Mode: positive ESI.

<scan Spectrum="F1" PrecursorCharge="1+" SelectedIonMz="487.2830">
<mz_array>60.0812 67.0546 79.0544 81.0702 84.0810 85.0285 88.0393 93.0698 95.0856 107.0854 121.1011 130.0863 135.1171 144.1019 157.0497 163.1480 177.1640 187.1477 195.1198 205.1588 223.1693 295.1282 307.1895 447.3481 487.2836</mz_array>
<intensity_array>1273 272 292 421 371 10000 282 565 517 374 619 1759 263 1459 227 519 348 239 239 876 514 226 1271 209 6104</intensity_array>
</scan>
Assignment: Tentative formulas, best first: C24H43N2O6S+ 0.65. If C24H43N2O6S+: assigned ions: 307.1895 C18H27O4+, 223.1693 C14H23O2+, 205.1588 C14H21O+, 163.1480 C12H19+, 144.1019 C7H14NO2+, 130.0863 C6H12NO2+, 121.1011 C9H13+, 95.0856 C7H11+, 93.0698 C7H9+, 85.0285 C4H5O2+, 81.0702 C6H9+, 60.0812 C3H10N+. RT = 244 s

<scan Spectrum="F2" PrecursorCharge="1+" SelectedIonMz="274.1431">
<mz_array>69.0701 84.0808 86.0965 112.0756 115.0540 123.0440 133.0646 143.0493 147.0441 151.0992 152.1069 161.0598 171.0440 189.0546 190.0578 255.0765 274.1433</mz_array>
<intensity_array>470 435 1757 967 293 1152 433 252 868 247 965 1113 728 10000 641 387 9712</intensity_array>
<ion>"C5H9+" "C5H10N+ loss of C11H10O3" "C5H12N+ loss of C11H8O3" "C6H10NO+ loss of C10H10O2" "" "C7H7O2+ loss of C9H13NO" "C9H9O+ loss of C7H11NO2" "" "C9H7O2+ loss of C7H13NO" "" "C9H14NO+ loss of C7H6O2" "C10H9O2+ loss of C6H11NO" "C11H7O2+ loss of C5H13NO" "C11H9O3+ loss of C5H11N" "" "" "precursor"</ion>
</scan>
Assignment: [M+H]+ of C16H19NO3; best candidate, uncertain: O=C(C=CC=Cc1ccc(O)c(O)c1)N1CCCCC1. Likely class: Piperidines. RT = 244 s.
Ranked candidates for C16H19NO3 [M+H]+: O=C(C=CC=Cc1ccc(O)c(O)c1)N1CCCCC1, p=66%; something else, p=34%

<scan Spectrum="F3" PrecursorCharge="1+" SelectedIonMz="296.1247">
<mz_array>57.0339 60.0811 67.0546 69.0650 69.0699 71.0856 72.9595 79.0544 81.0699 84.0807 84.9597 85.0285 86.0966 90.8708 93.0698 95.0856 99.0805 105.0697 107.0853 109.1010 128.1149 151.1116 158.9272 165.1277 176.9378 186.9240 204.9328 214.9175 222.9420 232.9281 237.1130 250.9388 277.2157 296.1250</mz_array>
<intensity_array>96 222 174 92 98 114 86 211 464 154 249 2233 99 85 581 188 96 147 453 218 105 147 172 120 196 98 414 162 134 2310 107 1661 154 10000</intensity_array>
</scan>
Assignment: The ion is C16H19NNaO3+. This ion alone may not settle the call. RT = 245 s

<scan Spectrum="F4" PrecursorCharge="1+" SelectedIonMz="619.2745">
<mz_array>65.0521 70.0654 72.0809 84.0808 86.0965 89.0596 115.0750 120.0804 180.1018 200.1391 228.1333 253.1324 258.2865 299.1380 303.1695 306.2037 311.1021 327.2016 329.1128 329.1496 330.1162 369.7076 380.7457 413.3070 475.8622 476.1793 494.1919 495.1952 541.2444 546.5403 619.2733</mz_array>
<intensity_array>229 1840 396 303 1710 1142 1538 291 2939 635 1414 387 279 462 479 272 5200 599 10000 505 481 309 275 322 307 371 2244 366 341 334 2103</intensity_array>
<ion>"" "C4H8N+" "" "" "C5H12N+" "" "C6H11O2+" "" "C10H14NO2+" "C9H18N3O2+" "C10H18N3O3+" "" "" "C17H19N2O3+" "C17H23N2O3+" "" "C17H15N2O4+" "" "C17H17N2O5+" "C18H21N2O4+" "" "" "" "" "" "" "C26H28N3O7+ loss of C7H11NO" "" "" "" "precursor"</ion>
</scan>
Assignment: C33H39N4O8+; most likely C33H38N4O8 as [M+H]+. No structure assigned. RT = 245 s

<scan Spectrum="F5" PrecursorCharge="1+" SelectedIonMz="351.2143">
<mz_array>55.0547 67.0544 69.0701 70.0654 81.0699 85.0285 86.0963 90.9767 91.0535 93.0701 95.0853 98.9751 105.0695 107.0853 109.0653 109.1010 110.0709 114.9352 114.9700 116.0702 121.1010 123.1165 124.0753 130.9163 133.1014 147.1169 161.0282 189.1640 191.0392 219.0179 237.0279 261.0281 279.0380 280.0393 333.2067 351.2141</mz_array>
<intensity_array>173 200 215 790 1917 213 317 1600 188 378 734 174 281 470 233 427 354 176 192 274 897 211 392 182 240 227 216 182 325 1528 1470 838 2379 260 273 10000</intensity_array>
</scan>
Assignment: Low-mass fragments fit 147.1169 C11H15+, 133.1014 C10H13+, 123.1165 C9H15+, 121.1010 C9H13+, 116.0702 C5H10NO2+, 110.0709 C5H8N3+, 109.1010 C8H13+, 109.0653 C7H9O+, 107.0853 C8H11+, 105.0695 C8H9+, 95.0853 C7H11+, 93.0701 C7H9+, 91.0535 C7H7+, 86.0963 C5H12N+, 85.0285 C4H5O2+, 81.0699 C6H9+, 70.0654 C4H8N+, 69.0701 C5H9+, 67.0544 C5H7+, 55.0547 C4H7+. Possible markers: 70.0654 (proline immonium). RT = 245 s

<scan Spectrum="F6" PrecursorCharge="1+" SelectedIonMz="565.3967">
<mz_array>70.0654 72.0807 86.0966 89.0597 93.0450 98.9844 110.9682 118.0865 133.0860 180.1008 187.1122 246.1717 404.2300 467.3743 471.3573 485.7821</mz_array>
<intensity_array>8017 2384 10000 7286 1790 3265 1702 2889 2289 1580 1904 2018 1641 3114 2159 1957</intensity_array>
<ion>"C4H8N+" "C4H10N+" "C5H12N+" "" "C5H5N2+" "" "" "C5H12NO2+" "" "C8H12N4O+•" "C13H15O+" "C15H22N2O+•" "C22H32N2O5+•" "" "C29H47N2O3+ loss of CH6N2O3" ""</ion>
</scan>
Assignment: Ion formula probably C30H53N4O6+. This scan alone may not settle the call. RT = 246 s

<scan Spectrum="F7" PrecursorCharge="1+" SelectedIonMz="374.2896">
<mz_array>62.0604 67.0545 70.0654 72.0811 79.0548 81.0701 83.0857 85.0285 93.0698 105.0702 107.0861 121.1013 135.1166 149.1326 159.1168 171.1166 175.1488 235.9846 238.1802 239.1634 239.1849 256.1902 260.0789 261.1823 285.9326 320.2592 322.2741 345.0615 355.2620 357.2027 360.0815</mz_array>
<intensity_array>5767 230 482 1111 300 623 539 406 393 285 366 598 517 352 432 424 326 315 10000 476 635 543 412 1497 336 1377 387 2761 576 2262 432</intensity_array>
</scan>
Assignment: Ion formula probably C20H40NO5+. This ion alone may not settle the call. Much of the strong signal is not assigned to this ion. RT = 246 s

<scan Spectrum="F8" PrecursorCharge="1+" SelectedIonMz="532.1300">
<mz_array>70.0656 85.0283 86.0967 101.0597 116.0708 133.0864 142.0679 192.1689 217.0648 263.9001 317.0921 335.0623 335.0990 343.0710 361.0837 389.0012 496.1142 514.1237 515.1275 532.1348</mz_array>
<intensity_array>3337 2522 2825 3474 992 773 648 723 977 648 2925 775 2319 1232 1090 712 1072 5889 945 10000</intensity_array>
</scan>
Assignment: Low-mass fragments fit 133.0864 C6H13O3+, 116.0708 C5H10NO2+, 101.0597 C5H9O2+, 86.0967 C5H12N+, 85.0283 C4H5O2+, 70.0656 C4H8N+. Possible markers: 86.0967 (leucine or isoleucine immonium), 70.0656 (proline immonium). RT = 246 s

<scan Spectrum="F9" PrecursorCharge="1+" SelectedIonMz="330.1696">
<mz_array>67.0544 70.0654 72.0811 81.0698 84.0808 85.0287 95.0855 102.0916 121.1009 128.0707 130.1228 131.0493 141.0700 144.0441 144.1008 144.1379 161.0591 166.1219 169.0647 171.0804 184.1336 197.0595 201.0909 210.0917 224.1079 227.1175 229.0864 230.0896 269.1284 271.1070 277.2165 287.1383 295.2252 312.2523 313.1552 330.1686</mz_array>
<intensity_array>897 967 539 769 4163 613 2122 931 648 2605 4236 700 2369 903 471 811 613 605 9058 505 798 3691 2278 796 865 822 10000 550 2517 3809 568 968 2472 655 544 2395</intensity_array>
<ion>"C5H7+" "C4H8N+" "C4H10N+" "C6H9+" "C5H10N+" "C4H5O2+" "C7H11+" "C5H12NO+" "C9H13+" "C6H10NO2+" "C7H16NO+" "C9H7O+ loss of C10H17NO3" "C11H9+ loss of C8H15NO4" "C9H6NO+ loss of C10H18O3" "" "C8H18NO+ loss of C11H6O3" "C10H9O2+ loss of C9H15NO2" "C10H16NO+ loss of C9H8O3" "C12H9O+ loss of C7H15NO3" "C12H11O+ loss of C7H13NO3" "C10H18NO2+ loss of C9H6O2" "C13H9O2+ loss of C6H15NO2" "C13H13O2+ loss of C6H11NO2" "C14H12NO+ loss of C5H12O3" "C15H14NO+ loss of C4H10O3" "" "C14H13O3+ loss of C5H11NO" "" "" "" "" "" "" "" "" "precursor"</ion>
</scan>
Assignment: C19H24NO4+; most likely C19H23NO4 as [M+H]+. No structure assigned. RT = 247 s

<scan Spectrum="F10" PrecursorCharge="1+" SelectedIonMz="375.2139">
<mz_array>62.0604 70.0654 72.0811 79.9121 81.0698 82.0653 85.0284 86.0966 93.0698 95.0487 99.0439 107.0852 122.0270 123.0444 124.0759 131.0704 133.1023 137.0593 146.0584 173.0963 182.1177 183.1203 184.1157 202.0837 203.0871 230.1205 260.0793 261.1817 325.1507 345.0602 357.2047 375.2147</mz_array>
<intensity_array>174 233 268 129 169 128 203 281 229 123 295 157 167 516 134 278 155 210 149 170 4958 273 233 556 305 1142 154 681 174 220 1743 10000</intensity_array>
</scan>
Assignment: Ion formula probably C20H32NaO5+. This scan alone may not settle the call. RT = 248 s

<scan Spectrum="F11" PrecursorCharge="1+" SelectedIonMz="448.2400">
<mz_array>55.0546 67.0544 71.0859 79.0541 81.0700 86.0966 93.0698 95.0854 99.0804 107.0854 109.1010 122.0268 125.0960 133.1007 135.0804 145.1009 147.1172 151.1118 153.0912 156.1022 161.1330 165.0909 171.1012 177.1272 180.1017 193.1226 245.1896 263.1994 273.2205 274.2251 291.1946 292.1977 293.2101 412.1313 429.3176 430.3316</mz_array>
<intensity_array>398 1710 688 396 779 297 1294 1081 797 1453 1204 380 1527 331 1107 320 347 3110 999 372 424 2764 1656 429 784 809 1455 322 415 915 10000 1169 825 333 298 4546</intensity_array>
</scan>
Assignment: Low-mass fragments fit 151.1118 C10H15O+, 135.0804 C9H11O+, 125.0960 C8H13O+, 109.1010 C8H13+, 107.0854 C8H11+, 99.0804 C6H11O+, 95.0854 C7H11+, 93.0698 C7H9+, 81.0700 C6H9+, 71.0859 C5H11+, 67.0544 C5H7+. RT = 248 s

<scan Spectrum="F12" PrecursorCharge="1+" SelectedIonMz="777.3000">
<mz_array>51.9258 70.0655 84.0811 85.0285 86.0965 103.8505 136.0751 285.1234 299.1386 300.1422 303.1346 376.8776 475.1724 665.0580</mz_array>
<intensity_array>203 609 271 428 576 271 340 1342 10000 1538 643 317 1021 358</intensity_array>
<ion>"" "C4H8N+" "" "C4H5O2+" "C5H12N+" "" "" "C16H17N2O3+" "C17H19N2O3+" "" "C16H19N2O4+" "" "C23H27N2O9+" ""</ion>
</scan>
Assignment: C39H45N4O13+; most likely C39H44N4O13 as [M+H]+. No structure assigned. RT = 249 s

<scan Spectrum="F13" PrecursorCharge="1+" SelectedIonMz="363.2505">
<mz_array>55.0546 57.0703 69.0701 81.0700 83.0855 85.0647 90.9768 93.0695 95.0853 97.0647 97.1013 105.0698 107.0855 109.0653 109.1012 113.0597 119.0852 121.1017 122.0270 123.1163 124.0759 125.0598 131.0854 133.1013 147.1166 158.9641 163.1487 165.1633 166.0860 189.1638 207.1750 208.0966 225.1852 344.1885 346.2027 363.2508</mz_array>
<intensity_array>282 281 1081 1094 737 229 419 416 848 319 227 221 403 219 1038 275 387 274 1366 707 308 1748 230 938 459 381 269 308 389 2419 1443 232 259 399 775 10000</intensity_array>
<ion>"C4H7+" "C4H9+" "C5H9+" "C6H9+" "C6H11+" "C5H9O+" "" "C7H9+" "C7H11+" "C6H9O+" "C7H13+" "C8H9+" "C8H11+" "C7H9O+" "C8H13+" "C6H9O2+" "C9H11+" "C9H13+" "" "C9H15+" "" "C7H9O2+" "C10H11+" "C10H13+" "C11H15+" "" "C12H19+" "C12H21+ loss of C8H15NaO4" "" "C14H21+ loss of C6H15NaO4" "C14H23O+ loss of C6H13NaO3" "" "C14H25O2+ loss of C6H11NaO2" "" "" "precursor"</ion>
</scan>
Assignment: Ion formula probably C20H36NaO4+. RT = 250 s

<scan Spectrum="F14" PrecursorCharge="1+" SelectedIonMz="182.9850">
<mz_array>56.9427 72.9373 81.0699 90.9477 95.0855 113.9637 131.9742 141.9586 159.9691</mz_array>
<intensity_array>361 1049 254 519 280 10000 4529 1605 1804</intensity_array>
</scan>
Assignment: Likely inorganic or metal-containing ion. RT = 250 s

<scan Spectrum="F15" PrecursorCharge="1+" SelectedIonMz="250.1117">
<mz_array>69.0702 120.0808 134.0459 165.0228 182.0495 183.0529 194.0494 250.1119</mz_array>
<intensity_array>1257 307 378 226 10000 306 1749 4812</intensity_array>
<ion>"C5H9+ loss of C6H7N5S" "" "" "" "C6H8N5S+ loss of C5H8" "" "C7H8N5S+ loss of C4H8" "precursor"</ion>
</scan>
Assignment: [M+H]+ of C11H15N5S; best candidate, uncertain: N-(3-methylbut-2-enyl)-2-methylsulfanyl-7H-purin-6-amine, CSc1nc(NCC=C(C)C)c2[nH]cnc2n1. RT = 251 s.
Ranked candidates for C11H15N5S [M+H]+: N-(3-methylbut-2-enyl)-2-methylsulfanyl-7H-purin-6-amine, CSc1nc(NCC=C(C)C)c2[nH]cnc2n1, p=62%; something else, p=38%

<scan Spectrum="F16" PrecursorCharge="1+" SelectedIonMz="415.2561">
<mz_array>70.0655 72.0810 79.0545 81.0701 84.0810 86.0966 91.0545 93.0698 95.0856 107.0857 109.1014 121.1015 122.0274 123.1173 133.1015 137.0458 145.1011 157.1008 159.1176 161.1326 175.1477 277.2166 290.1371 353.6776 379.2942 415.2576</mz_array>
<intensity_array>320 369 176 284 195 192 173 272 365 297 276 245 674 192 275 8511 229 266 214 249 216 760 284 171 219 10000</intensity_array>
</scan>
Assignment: The ion is C22H36N2NaO4+. This ion alone may not settle the call. RT = 251 s

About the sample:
Species: Homo sapiens
Instrument: Q Exactive
Preparation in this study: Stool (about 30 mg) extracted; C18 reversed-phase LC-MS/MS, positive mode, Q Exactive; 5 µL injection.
Sample metadata: clinical group: inflammatory bowel disease; material: feces; method: C18 reversed-phase, positive mode, Q Exactive
Data set: SEED - Hyperbaric
MassIVE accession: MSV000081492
